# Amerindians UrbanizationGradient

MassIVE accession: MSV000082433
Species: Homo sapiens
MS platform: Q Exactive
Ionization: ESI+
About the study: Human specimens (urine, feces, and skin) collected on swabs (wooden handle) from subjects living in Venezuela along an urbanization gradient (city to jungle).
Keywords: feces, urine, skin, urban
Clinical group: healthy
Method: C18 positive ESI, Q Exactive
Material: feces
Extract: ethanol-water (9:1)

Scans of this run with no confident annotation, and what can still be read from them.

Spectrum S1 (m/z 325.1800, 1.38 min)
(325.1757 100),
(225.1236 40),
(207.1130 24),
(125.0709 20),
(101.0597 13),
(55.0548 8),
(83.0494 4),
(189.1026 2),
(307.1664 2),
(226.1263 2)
Small ions: 55.0548 C4H7+. Tentative formulas, best first: C13H29N2O5S+ (score 0.32, explains 91%).

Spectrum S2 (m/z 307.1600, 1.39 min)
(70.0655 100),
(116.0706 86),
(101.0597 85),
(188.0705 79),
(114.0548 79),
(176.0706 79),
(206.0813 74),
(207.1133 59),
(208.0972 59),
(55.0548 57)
Small ions: 116.0706 C5H10NO2+, 114.0548 C5H8NO2+, 70.0655 C4H8N+, 55.0548 C4H7+.

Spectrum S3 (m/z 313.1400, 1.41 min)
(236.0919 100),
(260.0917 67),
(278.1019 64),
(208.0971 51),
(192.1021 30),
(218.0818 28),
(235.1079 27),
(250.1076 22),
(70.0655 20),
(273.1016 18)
C14H21N2O6+; most likely C14H20N2O6 as [M+H]+. No structure assigned. (p = 0.80).
Annotated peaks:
- 70.0655 C4H8N+
- 192.1021 C11H14NO2+
- 208.0971 C11H14NO3+
- 218.0818 C12H12NO3+ loss of C2H9NO3
- 235.1079 C12H15N2O3+ loss of C2H6O3
- 236.0919 C12H14NO4+ loss of C2H7NO2
- 250.1076 C13H16NO4+ loss of CH5NO2
- 260.0917 C14H14NO4+ loss of 2 H2O + NH3
- 278.1019 C14H16NO5+ loss of H2O + NH3

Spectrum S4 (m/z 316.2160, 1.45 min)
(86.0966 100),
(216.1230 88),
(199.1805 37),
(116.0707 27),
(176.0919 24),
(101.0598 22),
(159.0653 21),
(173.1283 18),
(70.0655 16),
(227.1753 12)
Small ions: 116.0707 C5H10NO2+, 86.0966 C5H12N+, 70.0655 C4H8N+.

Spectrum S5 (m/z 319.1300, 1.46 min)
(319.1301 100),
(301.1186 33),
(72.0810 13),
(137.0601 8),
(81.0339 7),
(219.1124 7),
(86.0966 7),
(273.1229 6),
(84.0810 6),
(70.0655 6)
Losses from the precursor: H2O to 301.1186. Tentative formulas, best first: C16H19N2O5+ (score 0.62, explains 87%). Top candidate: [M+H]+ of C16H18N2O5. Under C16H19N2O5+: assigned ions: 301.1186 C16H17N2O4+, 273.1229 C15H17N2O3+, 219.1124 C12H15N2O2+, 137.0601 C8H9O2+, 86.0966 C5H12N+, 84.0810 C5H10N+, 81.0339 C5H5O+, 72.0810 C4H10N+, 70.0655 C4H8N+.

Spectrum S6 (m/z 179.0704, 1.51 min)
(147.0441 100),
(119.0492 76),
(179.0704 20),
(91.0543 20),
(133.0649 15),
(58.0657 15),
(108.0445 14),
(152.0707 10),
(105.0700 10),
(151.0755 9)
[M+H]+ of C10H10O3; best candidate, uncertain: Methyl 4-hydroxycinnamate, COC(=O)C=Cc1ccc(O)cc1. Likely class: Cinnamic acids and derivatives. (p = 0.62).
Possible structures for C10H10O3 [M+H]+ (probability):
- Methyl 4-hydroxycinnamate, COC(=O)C=Cc1ccc(O)cc1 (0.62)
- methyl (2E)-3-(3-hydroxyphenyl)acrylate, COC(=O)C=Cc1cccc(O)c1 (0.04)
- not listed (0.34)
Annotated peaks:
- 91.0543 C7H7+ loss of C3H4O3
- 105.0700 C8H9+ loss of C2H2O3
- 119.0492 C8H7O+ loss of C2H4O2
- 133.0649 C9H9O+ loss of CH2O2
- 147.0441 C9H7O2+ loss of CH4O
- 151.0755 C9H11O2+ loss of CO
- 179.0704 C10H11O3+ (precursor)

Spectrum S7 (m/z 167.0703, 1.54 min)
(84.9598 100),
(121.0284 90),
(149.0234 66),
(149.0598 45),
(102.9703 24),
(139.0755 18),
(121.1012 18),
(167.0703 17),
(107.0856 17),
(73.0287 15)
C9H11O3+; most likely C9H10O3 as [M+H]+. No structure assigned.

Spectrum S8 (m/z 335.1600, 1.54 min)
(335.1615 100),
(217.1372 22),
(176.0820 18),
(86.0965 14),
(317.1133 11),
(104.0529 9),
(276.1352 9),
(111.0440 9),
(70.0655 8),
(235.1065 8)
Small ions: 86.0965 C5H12N+, 70.0655 C4H8N+.

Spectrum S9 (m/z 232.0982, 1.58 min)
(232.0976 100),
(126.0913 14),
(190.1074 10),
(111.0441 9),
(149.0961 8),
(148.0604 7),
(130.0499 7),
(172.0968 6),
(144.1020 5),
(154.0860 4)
Ion formula probably C13H14NO3+. The call may need more than this one scan.

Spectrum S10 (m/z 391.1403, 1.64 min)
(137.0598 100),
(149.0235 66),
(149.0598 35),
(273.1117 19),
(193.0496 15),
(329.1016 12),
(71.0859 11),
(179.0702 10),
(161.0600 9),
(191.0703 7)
Reads as calcium adduct ion (CaC14H27N2O8+). (p = 0.50)

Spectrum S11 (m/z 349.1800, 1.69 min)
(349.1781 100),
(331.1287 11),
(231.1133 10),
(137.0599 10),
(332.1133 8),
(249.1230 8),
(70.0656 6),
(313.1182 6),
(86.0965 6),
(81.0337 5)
Small ions: 86.0965 C5H12N+, 70.0656 C4H8N+.

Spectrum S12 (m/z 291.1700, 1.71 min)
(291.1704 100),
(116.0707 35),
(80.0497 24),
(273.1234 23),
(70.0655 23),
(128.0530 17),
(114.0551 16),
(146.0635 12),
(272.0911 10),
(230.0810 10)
C16H23N2O3+; most likely C16H22N2O3 as [M+H]+. No structure assigned. (p = 0.80).
Annotated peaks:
- 70.0655 C4H8N+
- 80.0497 C5H6N+
- 114.0551 C5H8NO2+
- 116.0707 C5H10NO2+
- 291.1704 C16H23N2O3+ (precursor)

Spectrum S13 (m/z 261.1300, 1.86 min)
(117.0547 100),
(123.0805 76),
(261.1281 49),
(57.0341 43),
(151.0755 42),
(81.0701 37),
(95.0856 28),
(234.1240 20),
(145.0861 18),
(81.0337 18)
Small ions: 95.0856 C7H11+, 81.0701 C6H9+, 57.0341 C3H5O+.

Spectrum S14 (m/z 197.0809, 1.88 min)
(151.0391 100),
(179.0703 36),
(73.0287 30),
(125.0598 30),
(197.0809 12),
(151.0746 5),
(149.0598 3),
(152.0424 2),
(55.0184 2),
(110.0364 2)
[M+H]+ of C10H12O4; best candidate, uncertain: beta-Hydroxypropiovanillone, COc1cc(C(=O)CCO)ccc1O. Likely class: Organooxygen compounds. (p = 0.57).
Possible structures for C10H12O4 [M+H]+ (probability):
- beta-Hydroxypropiovanillone, COc1cc(C(=O)CCO)ccc1O (0.57)
- 3-hydroxy-1-(3-hydroxy-4-methoxyphenyl)propan-1-one, COc1ccc(C(=O)CCO)cc1O (0.03)
- not listed (0.40)
Annotated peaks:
- 73.0287 C3H5O2+
- 125.0598 C7H9O2+ loss of C3H4O2
- 151.0391 C8H7O3+ loss of C2H6O
- 151.0746 C9H11O2+ loss of CH2O2
- 179.0703 C10H11O3+ loss of H2O
- 197.0809 C10H13O4+ (precursor)

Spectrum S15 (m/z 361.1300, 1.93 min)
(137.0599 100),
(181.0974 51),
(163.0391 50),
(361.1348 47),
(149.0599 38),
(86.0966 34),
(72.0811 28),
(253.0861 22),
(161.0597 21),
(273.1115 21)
Small ions: 86.0966 C5H12N+, 72.0811 C4H10N+. Tentative formulas, best first: C18H22N2O4P+ (score 0.18, explains 100%).

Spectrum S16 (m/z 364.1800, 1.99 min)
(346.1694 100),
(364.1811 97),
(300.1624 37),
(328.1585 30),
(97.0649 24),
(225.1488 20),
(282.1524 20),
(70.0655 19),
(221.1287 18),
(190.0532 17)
Losses from the precursor: H2O to 346.1694, 2 H2O to 328.1585. Small ions: 70.0655 C4H8N+.

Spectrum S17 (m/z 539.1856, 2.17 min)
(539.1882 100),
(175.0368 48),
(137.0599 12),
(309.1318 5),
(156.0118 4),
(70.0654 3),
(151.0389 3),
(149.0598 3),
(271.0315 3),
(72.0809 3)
[M+Na]+ of C27H32O10; a weak lead is COc1cc(C(O)C(CO)Oc2ccc(C(O)C(CO)c3ccc(O)c(OC)c3)cc2OC)ccc1O or something close to it. This ion alone may not settle the call. (p = 0.51).
Annotated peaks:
- 137.0599 C8H9O2+
- 149.0598 C9H9O2+
- 151.0389 C8H7O3+
- 175.0368 C8H8NaO3+
- 539.1882 C27H32NaO10+ (precursor)

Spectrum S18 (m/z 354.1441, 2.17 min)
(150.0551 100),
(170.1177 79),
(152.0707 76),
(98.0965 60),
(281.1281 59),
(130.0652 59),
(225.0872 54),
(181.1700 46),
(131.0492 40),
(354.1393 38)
C19H20N3O4+; most likely C19H19N3O4 as [M+H]+. No structure assigned. (p = 0.88).
Possible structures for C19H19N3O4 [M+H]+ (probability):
- Cc1ncc(CO)c(C2NC(C(=O)O)Cc3c2[nH]c2ccccc32)c1O (0.16)
- Cc1ncc(CO)c(C=NC(Cc2c[nH]c3ccccc23)C(=O)O)c1O (0.10)
- O=C(O)C1=CC(=CC=NC(Cc2c[nH]c3ccccc23)C(=O)O)CCN1 (0.04)
- not listed (0.70)
Annotated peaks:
- 98.0965 C6H12N+
- 130.0652 C9H8N+
- 131.0492 C9H7O+
- 150.0551 C8H8NO2+
- 152.0707 C8H10NO2+
- 225.0872 C10H13N2O4+
- 281.1281 C17H17N2O2+ loss of C2H3NO2

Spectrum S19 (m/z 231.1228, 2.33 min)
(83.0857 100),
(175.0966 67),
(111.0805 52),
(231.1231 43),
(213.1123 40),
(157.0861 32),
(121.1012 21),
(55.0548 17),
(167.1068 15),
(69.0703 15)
Losses from the precursor: H2O to 213.1123, CH2O2 + H2O to 167.1068, C6H10O5 to 69.0703. Small ions: 83.0857 C6H11+, 69.0703 C5H9+, 55.0548 C4H7+.

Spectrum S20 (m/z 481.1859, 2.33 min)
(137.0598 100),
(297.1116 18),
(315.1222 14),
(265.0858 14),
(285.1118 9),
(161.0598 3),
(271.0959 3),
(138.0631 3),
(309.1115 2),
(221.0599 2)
Ion formula probably C27H29O8+. (p = 0.86).
Annotated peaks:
- 137.0598 C8H9O2+
- 265.0858 C17H13O3+
- 285.1118 C17H17O4+
- 297.1116 C18H17O4+
- 315.1222 C18H19O5+

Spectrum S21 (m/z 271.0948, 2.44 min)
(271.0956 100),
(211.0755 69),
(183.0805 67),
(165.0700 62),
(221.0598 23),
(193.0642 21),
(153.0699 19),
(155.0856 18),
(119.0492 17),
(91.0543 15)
[M+H]+ of C16H14O4; a weak lead is COc1cc(C=Cc2ccc(O)c(C=O)c2)ccc1O or something close to it. Likely class: Stilbenes. (p = 0.50).
Possible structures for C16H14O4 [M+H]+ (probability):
- COc1cc(C=Cc2ccc(O)c(C=O)c2)ccc1O (0.12)
- COc1cc(C=Cc2ccc(O)cc2)cc(C=O)c1O (in silico) (0.05)
- not listed (0.83)
Annotated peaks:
- 91.0543 C7H7+
- 119.0492 C8H7O+
- 153.0699 C12H9+
- 155.0856 C12H11+
- 165.0700 C13H9+
- 183.0805 C13H11O+ loss of C3H4O3
- 193.0642 C14H9O+ loss of C2H6O3
- 211.0755 C14H11O2+ loss of C2H4O2
- 221.0598 C15H9O2+ loss of CH6O2
- 271.0956 C16H15O4+ (precursor)

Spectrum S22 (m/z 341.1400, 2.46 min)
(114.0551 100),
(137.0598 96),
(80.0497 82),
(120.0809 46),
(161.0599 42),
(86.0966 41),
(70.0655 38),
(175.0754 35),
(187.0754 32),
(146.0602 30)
Small ions: 120.0809 C8H10N+, 114.0551 C5H8NO2+, 86.0966 C5H12N+, 80.0497 C5H6N+, 70.0655 C4H8N+.

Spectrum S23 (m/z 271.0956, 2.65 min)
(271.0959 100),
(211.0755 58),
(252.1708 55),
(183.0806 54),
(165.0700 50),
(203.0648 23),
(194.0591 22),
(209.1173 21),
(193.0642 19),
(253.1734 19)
Losses from the precursor: C2H4O2 to 211.0755.

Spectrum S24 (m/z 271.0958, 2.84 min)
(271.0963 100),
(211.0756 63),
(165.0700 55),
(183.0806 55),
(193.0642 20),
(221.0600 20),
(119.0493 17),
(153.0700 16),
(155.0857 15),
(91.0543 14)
[M+H]+ of C16H14O4; a weak lead is COc1cc(C=Cc2ccc(O)c(C=O)c2)ccc1O or something close to it. Likely class: Stilbenes. (p = 0.51).
Possible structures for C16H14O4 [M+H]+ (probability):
- COc1cc(C=Cc2ccc(O)c(C=O)c2)ccc1O (0.12)
- COc1cc(C=Cc2ccc(O)cc2)cc(C=O)c1O (in silico) (0.05)
- not listed (0.83)
Annotated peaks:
- 91.0543 C7H7+
- 119.0493 C8H7O+
- 153.0700 C12H9+
- 155.0857 C12H11+
- 165.0700 C13H9+
- 183.0806 C13H11O+ loss of C3H4O3
- 193.0642 C14H9O+ loss of C2H6O3
- 211.0756 C14H11O2+ loss of C2H4O2
- 221.0600 C15H9O2+ loss of CH6O2
- 271.0963 C16H15O4+ (precursor)

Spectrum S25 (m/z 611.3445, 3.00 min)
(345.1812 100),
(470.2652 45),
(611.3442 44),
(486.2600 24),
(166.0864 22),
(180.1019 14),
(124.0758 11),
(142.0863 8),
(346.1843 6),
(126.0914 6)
C33H47N4O7+; most likely C33H46N4O7 as [M+H]+. No structure assigned. Likely class: Tetrapyrroles and derivatives. (p = 0.88).
Possible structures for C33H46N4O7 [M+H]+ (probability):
- CCC1C(C=C2NC(Cc3[nH]c(CC4NC(=O)C(C(C)O)=C4C)c(C)c3CCC(=O)O)=C(CCC(=O)O)C2C)NC(=O)C1C (0.09)
- CCC1C(CC2=NC(Cc3[nH]c(CC4NC(=O)C(CCO)=C4C)c(C)c3CCC(=O)O)C(CCC(=O)O)=C2C)NC(=O)C1C (in silico) (0.07)
- CCC1=C(C)C(Cc2[nH]c(Cc3[nH]c(CC4NC(=O)C(C)C4CCO)c(C)c3CCC(=O)O)c(CCC(=O)O)c2C)NC1=O (in silico) (0.04)
- not listed (0.80)
Annotated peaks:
- 124.0758 C7H10NO+
- 126.0914 C7H12NO+
- 142.0863 C7H12NO2+
- 166.0864 C9H12NO2+
- 180.1019 C10H14NO2+
- 345.1812 C19H25N2O4+
- 470.2652 C26H36N3O5+
- 486.2600 C26H36N3O6+
- 611.3442 C33H47N4O7+ (precursor)

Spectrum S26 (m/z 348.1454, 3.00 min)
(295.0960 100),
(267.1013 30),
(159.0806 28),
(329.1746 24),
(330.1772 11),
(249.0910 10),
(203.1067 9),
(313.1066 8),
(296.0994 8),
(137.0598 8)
Ion formula probably C18H22NO6+. (p = 0.53).
Annotated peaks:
- 137.0598 C8H9O2+
- 159.0806 C11H11O+
- 203.1067 C13H15O2+
- 249.0910 C17H13O2+ loss of CH9NO4
- 267.1013 C17H15O3+ loss of CH7NO3
- 295.0960 C18H15O4+ loss of 2 H2O + NH3
- 313.1066 C18H17O5+ loss of H2O + NH3

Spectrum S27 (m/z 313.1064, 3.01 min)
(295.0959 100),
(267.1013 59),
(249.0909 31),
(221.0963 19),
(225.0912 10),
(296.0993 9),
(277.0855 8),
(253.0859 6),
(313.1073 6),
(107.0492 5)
C18H17O5+; most likely C18H16O5 as [M+H]+. No structure assigned. (p = 0.87).
Annotated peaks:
- 107.0492 C7H7O+
- 221.0963 C16H13O+ loss of C2H4O4
- 225.0912 C15H13O2+ loss of C3H4O3
- 249.0909 C17H13O2+ loss of CH2O2 + H2O
- 253.0859 C16H13O3+ loss of C2H4O2
- 267.1013 C17H15O3+ loss of CH2O2
- 277.0855 C18H13O3+ loss of 2 H2O
- 295.0959 C18H15O4+ loss of H2O
- 313.1073 C18H17O5+ (precursor)

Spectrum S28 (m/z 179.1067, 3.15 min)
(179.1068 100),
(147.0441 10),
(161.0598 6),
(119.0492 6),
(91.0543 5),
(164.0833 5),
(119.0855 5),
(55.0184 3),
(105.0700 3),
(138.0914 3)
Losses from the precursor: C2H4O2 to 119.0855. Small ions: 119.0855 C9H11+, 105.0700 C8H9+, 91.0543 C7H7+, 55.0184 C3H3O+.

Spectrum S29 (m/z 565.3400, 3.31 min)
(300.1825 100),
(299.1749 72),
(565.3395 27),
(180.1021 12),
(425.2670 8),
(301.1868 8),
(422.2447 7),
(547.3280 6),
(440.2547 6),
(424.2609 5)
Tentative formulas, best first: C30H50N2O6P+ (score 0.10, explains 98%).

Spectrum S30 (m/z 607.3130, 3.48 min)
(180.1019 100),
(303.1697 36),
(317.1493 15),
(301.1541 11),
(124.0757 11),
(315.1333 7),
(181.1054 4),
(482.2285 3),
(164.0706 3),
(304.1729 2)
Ion formula probably C33H43N4O7+. Likely class: Tetrapyrroles and derivatives. (p = 0.89).
Annotated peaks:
- 124.0757 C7H10NO+
- 180.1019 C10H14NO2+
- 301.1541 C17H21N2O3+
- 303.1697 C17H23N2O3+
- 315.1333 C17H19N2O4+
- 317.1493 C17H21N2O4+

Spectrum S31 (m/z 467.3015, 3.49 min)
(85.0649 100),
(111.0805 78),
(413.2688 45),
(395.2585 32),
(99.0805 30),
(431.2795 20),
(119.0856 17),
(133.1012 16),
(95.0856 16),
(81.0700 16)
C26H43O7+; most likely C26H42O7 as [M+H]+. No structure assigned. (p = 0.75).
Annotated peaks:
- 81.0700 C6H9+
- 85.0649 C5H9O+
- 95.0856 C7H11+
- 99.0805 C6H11O+
- 111.0805 C7H11O+
- 119.0856 C9H11+
- 395.2585 C26H35O3+ loss of H8O4
- 413.2688 C26H37O4+ loss of 3 H2O
- 431.2795 C26H39O5+ loss of 2 H2O

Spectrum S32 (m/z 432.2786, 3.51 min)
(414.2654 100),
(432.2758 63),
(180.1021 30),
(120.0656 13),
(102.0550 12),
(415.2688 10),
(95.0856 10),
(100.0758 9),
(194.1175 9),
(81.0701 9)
Tentative formulas, best first: C22H42NO5S+ (score 0.52, explains 92%). Top candidate: [M+H]+ of C22H41NO5S. Under C22H42NO5S+: peaks explained: 414.2654 C22H40NO4S+, 194.1175 C11H16NO2+, 180.1021 C10H14NO2+, 120.0656 C4H10NO3+, 102.0550 C4H8NO2+, 100.0758 C5H10NO+, 95.0856 C7H11+, 81.0701 C6H9+.

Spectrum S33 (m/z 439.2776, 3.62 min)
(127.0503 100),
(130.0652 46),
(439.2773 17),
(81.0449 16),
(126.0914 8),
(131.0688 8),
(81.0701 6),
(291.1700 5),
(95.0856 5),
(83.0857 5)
Small ions: 130.0652 C9H8N+, 81.0701 C6H9+, 81.0449 C4H5N2+.

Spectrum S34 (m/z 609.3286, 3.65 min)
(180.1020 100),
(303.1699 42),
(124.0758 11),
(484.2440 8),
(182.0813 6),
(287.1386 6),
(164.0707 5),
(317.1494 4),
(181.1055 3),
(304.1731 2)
C33H45N4O7+; most likely C33H44N4O7 as [M+H]+. No structure assigned. Likely class: Tetrapyrroles and derivatives. (p = 0.87).
Possible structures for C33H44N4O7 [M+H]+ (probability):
- CCC1=C(C)C(Cc2[nH]c(Cc3[nH]c(CC4NC(=O)C(C)=C4CCO)c(C)c3CCC(=O)O)c(CCC(=O)O)c2C)NC1=O (0.30)
- CC=C1C(=O)NC(Cc2[nH]c(Cc3[nH]c(=CC4NC(=O)C(C)C4CC)c(=CO)c3CCC(=O)O)c(CCC(=O)O)c2C)C1C (0.04)
- CCC1C(=O)NC(Cc2[nH]c(Cc3[nH]c(C=C4NC(=O)C(C)C4CC)c(C)c3CCC(=O)O)c(CCC(=O)O)c2C)C1=CO (0.04)
- not listed (0.62)
Annotated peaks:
- 124.0758 C7H10NO+
- 164.0707 C9H10NO2+
- 180.1020 C10H14NO2+
- 182.0813 C9H12NO3+
- 287.1386 C16H19N2O3+
- 303.1699 C17H23N2O3+
- 317.1494 C17H21N2O4+
- 484.2440 C26H34N3O6+
